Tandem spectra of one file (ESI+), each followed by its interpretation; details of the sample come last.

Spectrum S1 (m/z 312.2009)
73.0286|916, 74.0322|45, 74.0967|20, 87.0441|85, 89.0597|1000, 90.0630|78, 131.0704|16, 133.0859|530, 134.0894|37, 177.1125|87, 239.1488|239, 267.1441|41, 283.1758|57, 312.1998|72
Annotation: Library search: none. Candidate ion formulas, none certain: C13H30NO7+ (81% of fragment height). Small ions: 89.0597 C4H9O2+, 87.0441 C4H7O2+, 73.0286 C3H5O2+. RT 5 s.

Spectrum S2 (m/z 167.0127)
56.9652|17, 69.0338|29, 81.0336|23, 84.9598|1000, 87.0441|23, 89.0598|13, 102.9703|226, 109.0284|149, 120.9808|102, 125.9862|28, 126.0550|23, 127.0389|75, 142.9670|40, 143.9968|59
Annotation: Likely calcium adduct ion: CaC5H7N2O2+. Confidence 0.61. RT 7 s.

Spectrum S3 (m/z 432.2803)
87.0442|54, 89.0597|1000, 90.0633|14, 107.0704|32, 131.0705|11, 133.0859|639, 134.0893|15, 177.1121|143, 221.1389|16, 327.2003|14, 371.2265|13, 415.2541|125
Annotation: Likely Nonaethylene glycol, OCCOCCOCCOCCOCCOCCOCCOCCOCCO (C18H38O10, [M+NH4]+). Likely class: Organooxygen compounds. Confidence 0.88. RT 9 s.
Fragment ions: 87.0442 C4H7O2+; 89.0597 C4H9O2+; 177.1121 C8H17O4+; 415.2541 C18H39O10+ (loss of NH3)
Chance of each structure for C18H38O10 [M+NH4]+: 88% Nonaethylene glycol, OCCOCCOCCOCCOCCOCCOCCOCCOCCO; 12% none of these

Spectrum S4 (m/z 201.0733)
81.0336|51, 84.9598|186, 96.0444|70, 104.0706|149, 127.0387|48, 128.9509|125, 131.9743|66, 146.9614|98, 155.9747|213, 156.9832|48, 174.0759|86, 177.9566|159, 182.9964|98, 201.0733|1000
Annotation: Reads as inorganic or metal-containing ion. This scan alone may not settle the call. Confidence 0.78. RT 9 s.

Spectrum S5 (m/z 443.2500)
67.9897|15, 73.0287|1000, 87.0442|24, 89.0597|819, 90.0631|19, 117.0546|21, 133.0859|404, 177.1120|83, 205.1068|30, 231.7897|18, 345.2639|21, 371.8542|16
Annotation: C19H39O11+; most likely C19H38O11 as [M+H]+. No structure assigned. Confidence 0.76. RT 9 s.
Fragment ions: 73.0287 C3H5O2+; 89.0597 C4H9O2+; 177.1120 C8H17O4+
Chance of each structure for C19H38O11 [M+H]+: 17% O=COCCOCCOCCOCCOCCOCCOCCOCCOCCO (in silico); 5% O=C(O)CCOCCOCCOCCOCCOCCOCCOCCOCCO; 78% none of these

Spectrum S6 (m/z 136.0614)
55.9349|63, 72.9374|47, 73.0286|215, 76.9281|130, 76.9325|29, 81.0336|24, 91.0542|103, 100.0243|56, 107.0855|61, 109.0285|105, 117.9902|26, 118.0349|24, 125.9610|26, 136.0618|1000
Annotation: Ion formula C5H6N5+; adduct and structure open. This scan alone may not settle the call. RT 12 s.

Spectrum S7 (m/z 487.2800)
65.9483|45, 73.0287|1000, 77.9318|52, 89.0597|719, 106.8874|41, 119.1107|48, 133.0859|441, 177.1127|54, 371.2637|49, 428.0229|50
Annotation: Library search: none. Candidate ion formulas, none certain: C27H39N2O6+ (68% of fragment height). Small ions: 89.0597 C4H9O2+, 73.0287 C3H5O2+. RT 13 s.

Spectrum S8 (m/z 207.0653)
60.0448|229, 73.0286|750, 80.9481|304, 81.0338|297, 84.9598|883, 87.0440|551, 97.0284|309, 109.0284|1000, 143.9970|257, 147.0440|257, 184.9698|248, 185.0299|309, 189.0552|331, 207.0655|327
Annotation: C11H11O4+; most likely C11H10O4 as [M+H]+. No structure assigned. Confidence 0.79. RT 13 s.
Fragment ions: 73.0286 C3H5O2+; 81.0338 C5H5O+; 87.0440 C4H7O2+; 97.0284 C5H5O2+; 109.0284 C6H5O2+ (loss of C5H6O2); 147.0440 C9H7O2+ (loss of C2H4O2); 189.0552 C11H9O3+ (loss of H2O); 207.0655 C11H11O4+ (precursor)

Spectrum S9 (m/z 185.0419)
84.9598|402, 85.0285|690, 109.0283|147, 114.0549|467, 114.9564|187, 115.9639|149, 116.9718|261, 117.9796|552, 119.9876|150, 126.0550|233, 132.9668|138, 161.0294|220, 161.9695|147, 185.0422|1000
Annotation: Tentative composition C6H10NaO5+. This scan alone may not settle the call. Much of the strong signal is not assigned to this ion. RT 13 s.

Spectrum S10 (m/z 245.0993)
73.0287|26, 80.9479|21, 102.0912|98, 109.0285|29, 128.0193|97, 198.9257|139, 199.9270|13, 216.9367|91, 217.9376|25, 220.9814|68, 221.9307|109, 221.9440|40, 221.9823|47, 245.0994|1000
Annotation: Ion formula C9H18NaO6+; adduct and structure open. Another ion of the same compound would help confirm this. RT 13 s.

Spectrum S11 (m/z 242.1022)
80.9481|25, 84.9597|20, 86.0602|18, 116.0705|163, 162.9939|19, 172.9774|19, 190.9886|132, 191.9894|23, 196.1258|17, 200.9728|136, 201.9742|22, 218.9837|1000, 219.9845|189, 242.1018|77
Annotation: Tentative composition C11H16NO5+. Another ion of the same compound would help confirm this. Much of the strong signal is not assigned to this ion. RT 14 s.

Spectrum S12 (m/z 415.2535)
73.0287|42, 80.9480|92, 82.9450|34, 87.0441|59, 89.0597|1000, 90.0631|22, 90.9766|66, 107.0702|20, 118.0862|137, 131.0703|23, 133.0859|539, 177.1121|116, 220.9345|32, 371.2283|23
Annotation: Tentatively Nonaethylene glycol, OCCOCCOCCOCCOCCOCCOCCOCCOCCO (C18H38O10, [M+H]+). Confidence 0.65. RT 14 s.
Fragment ions: 73.0287 C3H5O2+; 87.0441 C4H7O2+; 89.0597 C4H9O2+; 177.1121 C8H17O4+
Chance of each structure for C18H38O10 [M+H]+: 65% Nonaethylene glycol, OCCOCCOCCOCCOCCOCCOCCOCCOCCO; 35% none of these

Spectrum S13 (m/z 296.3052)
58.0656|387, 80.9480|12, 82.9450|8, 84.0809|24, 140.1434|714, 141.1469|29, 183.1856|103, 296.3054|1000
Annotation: Tentative composition C18H38N3+. Confidence 0.68. RT 15 s.
Fragment ions: 58.0656 C3H8N+; 140.1434 C9H18N+; 183.1856 C11H23N2+; 296.3054 C18H38N3+ (precursor)

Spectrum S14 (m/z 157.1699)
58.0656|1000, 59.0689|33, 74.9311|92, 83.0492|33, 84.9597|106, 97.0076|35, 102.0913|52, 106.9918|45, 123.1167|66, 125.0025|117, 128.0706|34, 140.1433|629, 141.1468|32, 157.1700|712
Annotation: Tentatively 4-Amino-2,2,6,6-tetramethylpyridine, CC1(C)CC(N)CC(C)(C)N1 (C9H20N2, [M+H]+). Confidence 0.66. RT 15 s.
Fragment ions: 58.0656 C3H8N+ (loss of C6H13N); 140.1433 C9H18N+ (loss of NH3); 157.1700 C9H21N2+ (precursor)
Chance of each structure for C9H20N2 [M+H]+: 66% 4-Amino-2,2,6,6-tetramethylpyridine, CC1(C)CC(N)CC(C)(C)N1; 34% none of these

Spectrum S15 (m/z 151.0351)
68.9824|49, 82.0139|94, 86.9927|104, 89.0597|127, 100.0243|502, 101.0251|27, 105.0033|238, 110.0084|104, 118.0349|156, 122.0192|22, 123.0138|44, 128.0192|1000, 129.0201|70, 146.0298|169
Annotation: Likely magnesium adduct ion: MgC5H7N2O2+. Confidence 0.79. RT 15 s.

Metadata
MS platform: Q Exactive
This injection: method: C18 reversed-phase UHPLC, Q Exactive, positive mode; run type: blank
Title: EMP 500 Metabolomics
